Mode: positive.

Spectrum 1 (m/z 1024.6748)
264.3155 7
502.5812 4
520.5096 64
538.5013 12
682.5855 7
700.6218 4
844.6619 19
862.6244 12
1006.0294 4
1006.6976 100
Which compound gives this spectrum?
Best ion formula, uncertain: C52H98NO18+. This scan alone may not settle the call. Some main peaks are unassigned, so the spectrum may be mixed. It comes off at 17.8 min.

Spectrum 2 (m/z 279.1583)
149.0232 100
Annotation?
C16H23O4+; most likely C16H22O4 as [M+H]+. No structure assigned. (p = 0.77). It comes off at 17.9 min.
Assigned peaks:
149.0232 C8H5O3+
Possible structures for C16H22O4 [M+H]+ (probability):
Dibutyl phthalate, CCCCOC(=O)c1ccccc1C(=O)OCCCC 27%
Diisobutyl phthalate, CC(C)COC(=O)c1ccccc1C(=O)OCC(C)C 8%
Octyl hydrogen phthalate, CCCCCCCCOC(=O)c1ccccc1C(=O)O 7%
something else 58%

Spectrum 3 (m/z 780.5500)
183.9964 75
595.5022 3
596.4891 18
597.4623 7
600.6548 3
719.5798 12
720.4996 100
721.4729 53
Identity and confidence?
Best ion formula, uncertain: C44H79NO8P+. This scan alone may not settle the call. It comes off at 17.9 min.

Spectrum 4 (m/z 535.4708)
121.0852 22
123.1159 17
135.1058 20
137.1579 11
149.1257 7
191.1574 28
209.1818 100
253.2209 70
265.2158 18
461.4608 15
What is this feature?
Ion formula C34H63O4+; adduct and structure open. This scan alone may not settle the call. Some main peaks are unassigned, so the spectrum may be mixed. It comes off at 18.1 min.

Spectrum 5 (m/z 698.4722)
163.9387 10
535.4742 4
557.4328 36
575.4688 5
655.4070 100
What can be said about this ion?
Ion formula C36H70NNaO8P+; adduct and structure open. This scan alone may not settle the call. Some main peaks are unassigned, so the spectrum may be mixed. It comes off at 18.1 min.

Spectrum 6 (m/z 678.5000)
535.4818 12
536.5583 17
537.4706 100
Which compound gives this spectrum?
Reads as inorganic or metal-containing ion. This scan alone may not settle the call. (p = 0.78). It comes off at 18.2 min.

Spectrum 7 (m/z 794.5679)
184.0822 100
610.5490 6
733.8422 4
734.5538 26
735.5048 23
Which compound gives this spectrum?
Best ion formula, uncertain: C45H81NO8P+. This scan alone may not settle the call. It comes off at 18.2 min.

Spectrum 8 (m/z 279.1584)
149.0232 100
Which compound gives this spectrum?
C16H23O4+; most likely C16H22O4 as [M+H]+. No structure assigned. (p = 0.78). It comes off at 18.2 min.
Assigned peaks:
149.0232 C8H5O3+
Possible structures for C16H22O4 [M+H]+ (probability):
Dibutyl phthalate, CCCCOC(=O)c1ccccc1C(=O)OCCCC 27%
Diisobutyl phthalate, CC(C)COC(=O)c1ccccc1C(=O)OCC(C)C 8%
Octyl hydrogen phthalate, CCCCCCCCOC(=O)c1ccccc1C(=O)O 7%
something else 58%

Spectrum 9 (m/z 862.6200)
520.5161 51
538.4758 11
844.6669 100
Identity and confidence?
Best ion formula, uncertain: C46H88NO13+. This scan alone may not settle the call. Some main peaks are unassigned, so the spectrum may be mixed. It comes off at 18.4 min.

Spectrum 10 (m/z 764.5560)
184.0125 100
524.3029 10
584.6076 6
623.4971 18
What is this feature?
Best ion formula, uncertain: C44H79NO7P+. This scan alone may not settle the call. (p = 0.84). It comes off at 18.5 min.

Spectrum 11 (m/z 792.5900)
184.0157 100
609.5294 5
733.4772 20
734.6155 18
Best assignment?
Best ion formula, uncertain: C46H83NO7P+. (p = 0.81). It comes off at 18.7 min.
Assigned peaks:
184.0157 C7H7NO3P+

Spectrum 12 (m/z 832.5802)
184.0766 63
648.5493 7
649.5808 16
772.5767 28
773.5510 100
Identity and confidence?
Best ion formula, uncertain: C48H83NO8P+. It comes off at 19.0 min.

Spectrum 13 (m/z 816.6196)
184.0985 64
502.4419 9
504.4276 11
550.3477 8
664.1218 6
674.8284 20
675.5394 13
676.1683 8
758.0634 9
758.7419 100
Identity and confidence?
Best ion formula, uncertain: C44H87N3O8P+. This ion alone may not settle the call. Some main peaks are unassigned, so the spectrum may be mixed. It comes off at 19.3 min.

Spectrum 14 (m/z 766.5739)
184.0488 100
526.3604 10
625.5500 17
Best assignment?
Best ion formula, uncertain: C44H81NO7P+. (p = 0.74). It comes off at 19.7 min.

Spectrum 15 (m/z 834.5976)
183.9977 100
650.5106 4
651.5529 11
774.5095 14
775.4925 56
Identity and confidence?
Best ion formula, uncertain: C48H85NO8P+. This scan alone may not settle the call. Some main peaks are unassigned, so the spectrum may be mixed. It comes off at 19.9 min.

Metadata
MS platform: LTQ Velos ETD
Method: LC-MS/MS lipidomics positive mode
Run type: pooled QC
Title: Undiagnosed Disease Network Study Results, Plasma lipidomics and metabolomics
